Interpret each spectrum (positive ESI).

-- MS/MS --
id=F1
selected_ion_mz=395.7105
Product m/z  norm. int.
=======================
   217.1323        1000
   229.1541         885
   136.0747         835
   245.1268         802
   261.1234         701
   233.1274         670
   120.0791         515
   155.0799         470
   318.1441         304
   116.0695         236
Low-mass fragments fit 116.0695 C5H10NO2+. Eluted at 4.9 min.

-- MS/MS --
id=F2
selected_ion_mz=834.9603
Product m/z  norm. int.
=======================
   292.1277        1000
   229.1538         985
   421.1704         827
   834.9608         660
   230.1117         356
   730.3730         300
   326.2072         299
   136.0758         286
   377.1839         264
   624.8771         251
Low-mass fragments fit 136.0758 C8H10NO+. Eluted at 5.0 min.

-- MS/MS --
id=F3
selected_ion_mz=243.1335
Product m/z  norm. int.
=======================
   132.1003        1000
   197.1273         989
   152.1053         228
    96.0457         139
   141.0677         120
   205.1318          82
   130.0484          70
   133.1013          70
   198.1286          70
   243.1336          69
Composition C11H19N2O4+; not identified further. A better scan would help confirm this. Eluted at 5.0 min.

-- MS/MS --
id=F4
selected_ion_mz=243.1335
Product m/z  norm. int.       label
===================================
   154.0724        1000 C7H10N2O2+•
   120.0800         467   C8H10N+
   172.1108         180
   160.1108         167
   217.1330         151
   187.1223         110
   153.0636          97
   170.0962          67
   148.0738          61
   197.1277          60 C10H17N2O2+ loss of CH2O2
Ion C11H19N2O4+, likely [M+H]+ of C11H18N2O4; structure open. Likely class: Carboxylic acids and derivatives. A better scan would help confirm this. Eluted at 5.1 min.
Structure candidates for C11H18N2O4 [M+H]+, most likely first: Pyroglutamylleucine, CC(C)CC(NC(=O)C1CCC(=O)N1)C(=O)O 7% | PyroglutamylIsoleucine, CCC(C)C(NC(=O)C1CCC(=O)N1)C(=O)O 7% | none of these 86%

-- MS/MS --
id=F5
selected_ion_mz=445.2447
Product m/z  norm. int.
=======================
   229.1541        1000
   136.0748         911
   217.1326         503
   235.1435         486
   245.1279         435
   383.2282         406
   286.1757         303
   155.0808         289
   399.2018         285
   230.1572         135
Neutral losses: C2H6O to 399.2018. Low-mass fragments fit 155.0808 C7H11N2O2+. Eluted at 5.1 min.

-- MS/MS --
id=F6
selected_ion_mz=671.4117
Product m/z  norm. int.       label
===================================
   473.2746        1000 C25H37N4O5+
   474.2783         265
   376.2222         233 C20H30N3O4+
   245.1274         120 C14H17N2O2+
   217.1337          94
   279.1699          85 C15H23N2O3+
   360.1915          75
   342.1805          52 C19H24N3O3+
   377.2256          48
   475.2814          43
Tentatively CC(C)CC(NC(=O)C(Cc1ccccc1)NC(=O)C1CCCN1C(=O)C1CCCN1C(=O)C(NC(=O)C(N)C(C)C)C(C)C)C(=O)O or a related isomer (C35H54N6O7, [M+H]+). Likely class: Polypeptides. Eluted at 5.1 min.
Structure candidates for C35H54N6O7 [M+H]+, most likely first: CC(C)CC(NC(=O)C(Cc1ccccc1)NC(=O)C1CCCN1C(=O)C1CCCN1C(=O)C(NC(=O)C(N)C(C)C)C(C)C)C(=O)O 58% | CCC(C)C(NC(=O)C(Cc1ccccc1)NC(=O)C1CCCN1C(=O)C1CCCN1C(=O)C(NC(=O)C(N)C(C)C)C(C)C)C(=O)O (in silico) 5% | none of these 37%

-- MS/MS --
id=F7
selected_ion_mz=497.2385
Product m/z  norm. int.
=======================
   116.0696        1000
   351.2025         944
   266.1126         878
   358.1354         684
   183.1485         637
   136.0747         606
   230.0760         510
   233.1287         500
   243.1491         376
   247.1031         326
Low-mass fragments fit 116.0696 C5H10NO2+. Eluted at 5.2 min.

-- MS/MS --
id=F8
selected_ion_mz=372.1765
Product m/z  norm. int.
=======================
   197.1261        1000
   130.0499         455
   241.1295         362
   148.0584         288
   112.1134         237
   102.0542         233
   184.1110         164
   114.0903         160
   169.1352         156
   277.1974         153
Ion formula probably C16H26N3O7+. A better scan would help confirm this. Eluted at 5.2 min.

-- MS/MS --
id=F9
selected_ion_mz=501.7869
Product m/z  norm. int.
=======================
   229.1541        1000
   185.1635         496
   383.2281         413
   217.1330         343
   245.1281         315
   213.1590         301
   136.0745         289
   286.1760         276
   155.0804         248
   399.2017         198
Unknown. Eluted at 5.2 min.

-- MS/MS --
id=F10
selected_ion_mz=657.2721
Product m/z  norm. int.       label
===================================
   332.1451        1000
   245.1136         261 C11H13N6O+
   185.0909         257 C8H13N2O3+
   235.0920         257
   333.1485         155
   157.0964         120 C7H13N2O2+
   314.1347          90
   583.3231          78
   342.1807          76 C19H24N3O3+
   455.2631          52
Ion C27H41N6O13+, likely [M+H]+ of C27H40N6O13; structure open. Eluted at 5.3 min.

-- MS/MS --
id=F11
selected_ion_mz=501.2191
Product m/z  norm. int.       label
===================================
   197.1277        1000 C10H17N2O2+
   259.0922         531 C10H15N2O6+
   241.0810         506 C10H13N2O5+
   102.0542         303  C4H8NO2+
   148.0594         300 C5H10NO4+
   130.0490         247  C5H8NO3+
   225.1227         216 C11H17N2O3+
   213.0863         100 C9H13N2O4+
   198.1318          98
   195.0768          79
Ion C21H33N4O10+, likely [M+H]+ of C21H32N4O10; structure open. Likely class: Polypeptides. Eluted at 5.4 min.
Structure candidates for C21H32N4O10 [M+H]+, most likely first: CC(C)CC(NC(=O)C1CCC(=O)N1)C(=O)NC(CCC(=O)O)C(=O)NC(CCC(=O)O)C(=O)O (in silico) 8% | CCC(C)C(NC(=O)C1CCC(=O)N1)C(=O)NC(CCC(=O)O)C(=O)NC(CCC(=O)O)C(=O)O (in silico) 7% | none of these 85%

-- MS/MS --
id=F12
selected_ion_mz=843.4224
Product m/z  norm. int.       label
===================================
   843.4206        1000 precursor
   744.3521          55
   603.3453          55
   215.1384          23 C10H19N2O3+
   745.3542          20
   437.2040          17
   604.3522          16
   438.2046          14
   169.1327          10 C9H17N2O+
   504.2780           8
Ion C38H60N8NaO12+, likely [M+Na]+ of C38H60N8O12; structure open. This ion alone may not settle the call. Eluted at 5.5 min.

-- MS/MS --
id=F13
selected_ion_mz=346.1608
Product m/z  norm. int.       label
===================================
   217.0809        1000 C8H13N2O5+
   199.0713         865 C8H11N2O4+
   106.0494         544  C3H8NO3+
   126.0542         316  C6H8NO2+
   327.0955         257
   116.0341         238  C4H6NO3+
   171.0759         205 C7H11N2O3+
   309.0875         198
   196.0988         184 C13H12N2+•
   154.0493         175  C7H8NO3+
Ion formula probably C14H24N3O7+. Eluted at 5.5 min.

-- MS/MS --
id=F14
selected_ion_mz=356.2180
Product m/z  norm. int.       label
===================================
   197.1272        1000 C10H17N2O2+
   229.1543         625 C11H21N2O3+
   154.1582         534  C10H20N+
   243.1699         276 C12H23N2O3+
   129.0641         215
   198.1307         156
   211.1817         156
   197.1662         139
   132.1018         132 C6H14NO2+
   230.1563          88
Ion formula probably C17H30N3O5+. Eluted at 5.6 min.

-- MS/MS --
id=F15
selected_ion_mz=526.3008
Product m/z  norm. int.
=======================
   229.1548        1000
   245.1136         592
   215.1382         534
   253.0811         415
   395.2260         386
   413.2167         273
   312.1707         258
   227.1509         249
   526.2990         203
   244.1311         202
No annotation. Eluted at 5.6 min.

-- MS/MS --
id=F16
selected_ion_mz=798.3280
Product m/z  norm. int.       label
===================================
   798.3254        1000 precursor
   230.1128         325
   459.1833         186
   354.1647         123
   467.2504         110
   439.2541          98
   711.2939          75
   203.1019          70 C8H15N2O4+
   780.3165          54 C35H47N7NaO12+ loss of H2O
   468.2537          53
Ion C35H49N7NaO13+, likely [M+Na]+ of C35H49N7O13; structure open. This ion alone may not settle the call. Eluted at 5.7 min.

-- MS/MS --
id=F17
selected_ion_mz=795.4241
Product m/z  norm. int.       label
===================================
   230.1127        1000 C9H16N3O4+
   467.2478         429
   354.1650         378
   439.2528         265
   203.1027         151  C9H11N6+
   566.3154         134
   411.1858         119
   468.2511         111
   231.1165         109
   225.1220          85 C11H17N2O3+
Ion C36H59N8O12+, likely [M+H]+ of C36H58N8O12; structure open. Eluted at 5.7 min.
Structure candidates for C36H58N8O12 [M+H]+, most likely first: CCC(C)C(NC(=O)C(CCC(=O)O)NC(=O)C(CC(C)C)NC(=O)C1CCC(=O)N1)C(=O)NC(C(=O)N1CCCC1C(=O)NC(CC(N)=O)C(=O)O)C(C)C (in silico) 8% | CCC(C)C(NC(=O)C1CCC(=O)N1)C(=O)NC(CCC(=O)O)C(=O)NC(C(=O)NC(C(=O)N1CCCC1C(=O)NC(CC(N)=O)C(=O)O)C(C)C)C(C)CC (in silico) 3% | none of these 89%

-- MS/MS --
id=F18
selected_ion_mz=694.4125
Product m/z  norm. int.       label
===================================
   244.1286        1000
   255.1697         124 C13H23N2O3+
   169.1323         107 C9H17N2O+
   245.1305         102
   352.2217          99
   147.0761          83 C5H11N2O3+
   440.2458          71
   197.1279          51 C10H17N2O2+
   227.1019          48
   229.1548          39
Ion C33H56N7O9+, likely [M+H]+ of C33H55N7O9; structure open. Eluted at 5.8 min.

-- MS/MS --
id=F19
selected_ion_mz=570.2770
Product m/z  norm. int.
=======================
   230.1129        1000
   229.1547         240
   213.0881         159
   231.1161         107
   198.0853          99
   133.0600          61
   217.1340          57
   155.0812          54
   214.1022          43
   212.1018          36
Candidate ion formulas, none certain: C28H41N3NaO8+ 0.10. Low-mass fragments fit 155.0812 C7H11N2O2+. Eluted at 5.8 min.

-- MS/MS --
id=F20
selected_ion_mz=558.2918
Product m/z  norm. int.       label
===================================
   229.1543        1000 C11H21N2O3+
   183.0761         604 C8H11N2O3+
   155.0810         148 C7H11N2O2+
   302.1500         142
   230.1564         139
   183.1476          77 C10H19N2O+
   184.0808          66
   330.1415          56
   217.1324          46 C13H17N2O+
   215.1362          38
Ion C28H40N5O7+, likely [M+H]+ of C28H39N5O7; structure open. Eluted at 5.9 min.

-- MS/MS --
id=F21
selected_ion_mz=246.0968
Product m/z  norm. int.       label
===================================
   154.0850        1000 C8H12NO2+ loss of C2H4O4
   100.0382         309  C4H6NO2+
   182.0797         255 C9H12NO3+ loss of CH2O2 + H2O
    98.0610         163
   200.0962         161
   101.0228         116   C4H5O3+
   155.0880          78
   112.0399          72
   126.0905          69  C7H12NO+
   136.0756          55  C8H10NO+
Ion C10H16NO6+, likely [M+H]+ of C10H15NO6; structure open. Likely class: Carboxylic acids and derivatives. A better scan would help confirm this. Eluted at 5.9 min.
Structure candidates for C10H15NO6 [M+H]+, most likely first: CC(C)C(NC(=O)C(=O)CCC(=O)O)C(=O)O (in silico) 14% | 2-formamido-3-oxo-2-propan-2-ylhexanedioic acid, CC(C)C(NC=O)(C(=O)O)C(=O)CCC(=O)O 6% | none of these 80%

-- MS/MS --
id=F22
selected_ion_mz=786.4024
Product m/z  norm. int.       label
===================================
   344.1802        1000
   227.1017         358 C10H15N2O4+
   296.1590         214 C14H22N3O4+
   345.1825         185
   588.3014         172 C29H42N5O8+
   217.1333         170 C13H17N2O+
   199.1072         132 C9H15N2O3+
   245.1279         115 C14H17N2O2+
   229.1522          82
   244.1285          73
Ion C38H56N7O11+, likely [M+H]+ of C38H55N7O11; structure open. Eluted at 6.0 min.

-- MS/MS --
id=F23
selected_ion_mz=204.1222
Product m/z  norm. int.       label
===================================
   112.1121        1000 C7H14N+ loss of C2H4O4
   130.0648         596
   158.1159         463 C8H16NO2+ loss of CH2O2
   118.0643         382 C8H8N+ loss of CH10O4
   132.0854         183
   170.0643         176
   144.0811         132
   159.1224          82
   143.0760          80
   146.0618          76
Composition C9H18NO4+; not identified further. A better scan would help confirm this. Eluted at 6.0 min.

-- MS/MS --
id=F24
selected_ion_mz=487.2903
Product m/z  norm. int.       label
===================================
   215.1385        1000 C10H19N2O3+
   245.1648         834 C15H21N2O+
   188.1427         726  C13H18N+
   132.0814         410
   273.1572         347
   229.1334         290 C14H17N2O+
   392.2151         249 C20H30N3O5+ loss of C6H9N
   279.1307         237
   216.1406         227
   374.2088         208 C25H28NO2+
Ion C26H39N4O5+, likely [M+H]+ of C26H38N4O5; structure open. A better scan would help confirm this. Eluted at 6.0 min.

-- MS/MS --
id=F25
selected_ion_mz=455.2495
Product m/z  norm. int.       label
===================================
   215.1381        1000 C10H19N2O3+
   169.1318         361 C9H17N2O+
   153.1014         330 C8H13N2O+
   197.1276         290 C10H17N2O2+
   298.1762         227 C16H26O5+•
   181.0958         136 C9H13N2O2+
   216.1403         130
   213.1235         103
   195.1102         102
   409.2456          68
Ion formula probably C21H35N4O7+. Eluted at 6.0 min.

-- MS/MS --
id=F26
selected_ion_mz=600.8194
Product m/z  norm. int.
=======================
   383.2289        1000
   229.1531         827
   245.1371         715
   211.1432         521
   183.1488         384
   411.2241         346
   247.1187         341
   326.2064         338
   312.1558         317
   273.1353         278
No confident match or formula. Eluted at 6.1 min.

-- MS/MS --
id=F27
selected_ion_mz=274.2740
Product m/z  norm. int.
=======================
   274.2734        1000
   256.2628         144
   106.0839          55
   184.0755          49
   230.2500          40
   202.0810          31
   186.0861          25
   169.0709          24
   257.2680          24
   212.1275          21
Neutral losses: H2O to 256.2628. Eluted at 6.2 min.

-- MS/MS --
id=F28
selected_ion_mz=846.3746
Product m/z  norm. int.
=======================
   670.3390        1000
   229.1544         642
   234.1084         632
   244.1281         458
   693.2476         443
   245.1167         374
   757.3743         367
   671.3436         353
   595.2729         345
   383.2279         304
Neutral losses: C6H8O6 to 670.3390. Eluted at 6.2 min.

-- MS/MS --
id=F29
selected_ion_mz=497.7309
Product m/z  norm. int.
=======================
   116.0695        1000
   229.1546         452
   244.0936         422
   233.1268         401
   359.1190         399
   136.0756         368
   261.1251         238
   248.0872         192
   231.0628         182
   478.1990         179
Low-mass fragments fit 136.0756 C8H10NO+, 116.0695 C5H10NO2+. Eluted at 6.2 min.

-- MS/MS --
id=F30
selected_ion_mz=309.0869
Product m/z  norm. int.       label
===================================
   263.0812        1000 C16H11N2O2+ loss of CH2O2
   264.0849         183
   206.0827         159 C14H10N2+•
   281.0918         114 C16H13N2O3+ loss of CO
   207.0902          82 C14H11N2+
   235.0869          64
   309.0864          51 precursor
   205.0762          41
   234.0776          34
   180.0796          31
[M+H]+ of C17H12N2O4, probably Flazin, O=C(O)c1cc2c([nH]c3ccccc32)c(-c2ccc(CO)o2)n1. Eluted at 6.3 min.
Structure candidates for C17H12N2O4 [M+H]+, most likely first: Flazin, O=C(O)c1cc2c([nH]c3ccccc32)c(-c2ccc(CO)o2)n1 81% | none of these 19%

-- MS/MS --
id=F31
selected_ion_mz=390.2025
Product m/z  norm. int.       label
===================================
   120.0794        1000   C8H10N+
   197.1269         553 C10H17N2O2+
   166.0857         350 C9H12NO2+
   282.1244         170 C18H18O3+•
   121.0851         157
   206.0814         135
   241.0926         127 C11H15NO5+•
   254.0910         126
   146.0791         122
   246.1442         120 C10H20N3O4+
Ion C20H28N3O5+, likely [M+H]+ of C20H27N3O5; structure open. Eluted at 6.3 min.

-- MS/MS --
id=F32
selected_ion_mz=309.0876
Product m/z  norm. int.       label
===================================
   263.0807        1000 C16H11N2O2+ loss of CH2O2
   264.0830         170
   206.0831         150 C14H10N2+•
   265.1538         137
   152.0703         121
   281.0911         117 C16H13N2O3+ loss of CO
   235.0860          80 C15H11N2O+ loss of C2H2O3
   207.0914          78 C14H11N2+
   178.1218          60
   309.0871          51 precursor
[M+H]+ of C17H12N2O4; best candidate, uncertain: Flazin, O=C(O)c1cc2c([nH]c3ccccc32)c(-c2ccc(CO)o2)n1. Likely class: Harmala alkaloids. Eluted at 6.3 min.
Structure candidates for C17H12N2O4 [M+H]+, most likely first: Flazin, O=C(O)c1cc2c([nH]c3ccccc32)c(-c2ccc(CO)o2)n1 60% | O=C1c2ncccc2-c2[nH]c(=O)c3cc(CO)c(CO)cc3c21 7% | none of these 33%

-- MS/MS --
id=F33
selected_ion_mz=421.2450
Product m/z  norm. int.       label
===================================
   207.1125        1000 C11H15N2O2+
   151.1227         646  C9H15N2+
   215.1387         415 C10H19N2O3+
   179.1166         270 C10H15N2O+
   208.1144         139
   152.1261          71
   216.1370          40 C14H18NO+
   136.0739          39
   321.1451          39
   229.1530          31
Ion C21H33N4O5+, likely [M+H]+ of C21H32N4O5; structure open. Eluted at 6.3 min.

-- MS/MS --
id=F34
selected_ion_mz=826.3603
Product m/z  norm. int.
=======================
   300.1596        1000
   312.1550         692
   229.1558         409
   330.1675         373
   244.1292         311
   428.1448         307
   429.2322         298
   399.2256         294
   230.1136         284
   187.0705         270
No confident match or formula. Eluted at 6.4 min.

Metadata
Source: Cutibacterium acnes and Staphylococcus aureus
Mass spectrometer: maXis
Preparation in this study: Supernatant freeze-dried, extracted with methanol-water (4:1); UPLC C18 Kinetex 1.7 um 50x2.1 mm, maXis Q-TOF, ESI positive.
Treatment: coculture
Strain: KPA171202 and JE2
Material: culture supernatant
Extract: methanol-water (4:1)
Medium: BHI broth, anaerobic
Time: day 8
Data set: C.acnes and S.aureus BHI coculture
MassIVE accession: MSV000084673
